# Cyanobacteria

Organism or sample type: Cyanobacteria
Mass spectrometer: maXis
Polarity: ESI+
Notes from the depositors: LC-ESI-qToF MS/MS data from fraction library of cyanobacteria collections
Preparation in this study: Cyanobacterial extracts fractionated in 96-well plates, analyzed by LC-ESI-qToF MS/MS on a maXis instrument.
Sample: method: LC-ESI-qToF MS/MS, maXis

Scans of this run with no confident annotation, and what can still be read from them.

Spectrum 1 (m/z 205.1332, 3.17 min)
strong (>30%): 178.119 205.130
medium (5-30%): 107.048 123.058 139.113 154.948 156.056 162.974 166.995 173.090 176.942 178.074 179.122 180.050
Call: Ion formula C10H18N2NaO+; adduct and structure open. This scan alone may not settle the call.

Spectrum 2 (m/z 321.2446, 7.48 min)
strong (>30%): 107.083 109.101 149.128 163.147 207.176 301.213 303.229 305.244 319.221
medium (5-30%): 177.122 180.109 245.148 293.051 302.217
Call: Ion formula C20H33O3+; adduct and structure open. This scan alone may not settle the call.

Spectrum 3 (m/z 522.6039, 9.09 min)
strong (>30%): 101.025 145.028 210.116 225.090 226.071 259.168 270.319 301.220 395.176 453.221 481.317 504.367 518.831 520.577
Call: Ion formula probably C36H76N+. This scan alone may not settle the call.

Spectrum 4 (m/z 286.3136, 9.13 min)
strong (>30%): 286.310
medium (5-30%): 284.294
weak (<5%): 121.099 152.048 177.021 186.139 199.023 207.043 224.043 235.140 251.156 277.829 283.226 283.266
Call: Ion formula C18H40NO+; adduct and structure open. This scan alone may not settle the call.

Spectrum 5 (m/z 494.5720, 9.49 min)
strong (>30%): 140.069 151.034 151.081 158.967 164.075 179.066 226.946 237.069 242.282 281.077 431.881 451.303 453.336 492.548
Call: Ion formula probably C34H72N+. This scan alone may not settle the call.

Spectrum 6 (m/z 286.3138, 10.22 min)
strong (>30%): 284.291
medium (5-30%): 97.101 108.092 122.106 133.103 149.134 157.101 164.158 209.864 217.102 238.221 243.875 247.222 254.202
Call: Ion formula C18H40NO+; adduct and structure open. This scan alone may not settle the call.

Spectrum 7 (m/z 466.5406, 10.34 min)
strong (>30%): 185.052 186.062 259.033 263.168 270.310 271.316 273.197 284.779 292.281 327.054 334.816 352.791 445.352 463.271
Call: Ion formula probably C32H68N+. This scan alone may not settle the call.

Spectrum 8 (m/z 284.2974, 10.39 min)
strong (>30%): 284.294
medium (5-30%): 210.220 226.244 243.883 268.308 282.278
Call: Ion formula probably C18H38NO+.

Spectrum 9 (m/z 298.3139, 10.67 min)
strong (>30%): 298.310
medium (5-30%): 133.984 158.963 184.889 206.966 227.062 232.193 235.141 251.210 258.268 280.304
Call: Ion formula probably C19H40NO+. This scan alone may not settle the call.

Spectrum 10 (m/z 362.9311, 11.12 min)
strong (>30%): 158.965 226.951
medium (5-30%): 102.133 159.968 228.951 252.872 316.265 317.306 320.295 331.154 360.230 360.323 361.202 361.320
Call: Likely inorganic or metal-containing ion. (p = 0.80)

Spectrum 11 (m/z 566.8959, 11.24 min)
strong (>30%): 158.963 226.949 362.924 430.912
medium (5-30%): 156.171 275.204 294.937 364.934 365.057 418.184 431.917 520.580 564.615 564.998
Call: Likely inorganic or metal-containing ion. (p = 0.80)

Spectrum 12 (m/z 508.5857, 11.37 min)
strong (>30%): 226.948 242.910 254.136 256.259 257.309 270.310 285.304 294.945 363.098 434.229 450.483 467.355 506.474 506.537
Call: Ion formula probably C35H74N+. This scan alone may not settle the call.

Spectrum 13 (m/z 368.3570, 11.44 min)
strong (>30%): 282.313 [C19H40N+ (C4H6O2 lost)] 283.314 326.338 [C21H44NO+ (C2H2O lost)]
medium (5-30%): 252.871 284.318 298.304 308.329 [C21H42N+ (C2H4O2 lost)] 309.332 312.320 327.343 350.297 350.345 [C23H44NO+ (H2O lost)]
weak (<5%): 107.045 328.234
Call: Ion formula probably C23H46NO2+. This scan alone may not settle the call. (p = 0.62)

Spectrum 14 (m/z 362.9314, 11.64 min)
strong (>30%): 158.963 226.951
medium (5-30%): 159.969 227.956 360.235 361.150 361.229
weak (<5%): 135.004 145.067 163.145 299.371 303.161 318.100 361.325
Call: Likely inorganic or metal-containing ion. (p = 0.80)

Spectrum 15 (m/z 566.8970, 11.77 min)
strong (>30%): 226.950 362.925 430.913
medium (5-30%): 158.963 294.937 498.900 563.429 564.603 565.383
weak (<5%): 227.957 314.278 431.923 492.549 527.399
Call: Likely inorganic or metal-containing ion. (p = 0.80)

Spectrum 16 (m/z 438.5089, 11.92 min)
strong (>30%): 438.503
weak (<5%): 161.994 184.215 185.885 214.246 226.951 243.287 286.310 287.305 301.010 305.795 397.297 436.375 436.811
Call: Ion formula probably C30H64N+. This scan alone may not settle the call.

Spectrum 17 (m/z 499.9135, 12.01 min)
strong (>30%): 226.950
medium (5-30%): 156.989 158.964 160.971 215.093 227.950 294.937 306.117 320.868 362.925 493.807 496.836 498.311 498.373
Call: Likely inorganic or metal-containing ion. (p = 0.80)

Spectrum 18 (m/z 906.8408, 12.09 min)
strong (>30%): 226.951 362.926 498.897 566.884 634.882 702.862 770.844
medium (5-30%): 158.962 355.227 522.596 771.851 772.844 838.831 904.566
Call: Ion formula probably C57H112NO6+. This scan alone may not settle the call. Some main peaks are unassigned, so the spectrum may be mixed.

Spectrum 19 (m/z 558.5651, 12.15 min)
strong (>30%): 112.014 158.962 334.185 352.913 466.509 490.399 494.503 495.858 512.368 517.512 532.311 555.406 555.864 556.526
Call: Ion formula probably C36H73NNaO+. Another ion of the same compound would help confirm this.

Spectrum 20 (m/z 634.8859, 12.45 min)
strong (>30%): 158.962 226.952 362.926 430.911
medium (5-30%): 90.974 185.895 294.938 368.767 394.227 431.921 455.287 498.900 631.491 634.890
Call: Likely inorganic or metal-containing ion. (p = 0.80)
